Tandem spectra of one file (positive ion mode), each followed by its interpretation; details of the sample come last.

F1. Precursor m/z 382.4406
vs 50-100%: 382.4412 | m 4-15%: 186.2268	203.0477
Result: Best ion formula, uncertain: C26H56N+. This scan alone may not settle the call. It comes off at 9.0 min.

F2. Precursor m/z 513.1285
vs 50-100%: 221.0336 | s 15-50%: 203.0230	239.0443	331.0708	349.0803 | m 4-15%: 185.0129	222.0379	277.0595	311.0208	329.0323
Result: No confident match or formula. It comes off at 1.6 min.

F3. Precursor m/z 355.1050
vs 50-100%: 163.0392 | m 4-15%: 131.0014	135.0442	145.0280	149.0119	164.0428	167.0230	281.0938
Result: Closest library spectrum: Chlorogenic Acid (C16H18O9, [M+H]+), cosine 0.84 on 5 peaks; too weak to name it. It comes off at 2.2 min.

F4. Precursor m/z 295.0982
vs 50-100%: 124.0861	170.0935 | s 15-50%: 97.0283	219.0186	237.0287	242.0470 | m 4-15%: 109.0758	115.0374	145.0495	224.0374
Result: Fragments with one fitting formula: 124.0861 C6H10N3+, 97.0283 C5H5O2+. It comes off at 3.5 min.

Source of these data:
Source: Malus domestica
MS platform: maXis
Study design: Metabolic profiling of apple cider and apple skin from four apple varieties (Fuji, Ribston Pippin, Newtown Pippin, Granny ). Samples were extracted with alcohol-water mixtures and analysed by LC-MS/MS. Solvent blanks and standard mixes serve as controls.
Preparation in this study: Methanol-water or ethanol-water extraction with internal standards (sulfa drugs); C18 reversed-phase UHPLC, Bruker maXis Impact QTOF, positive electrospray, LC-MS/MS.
Material: apple cider
Strain: Fuji
Accession: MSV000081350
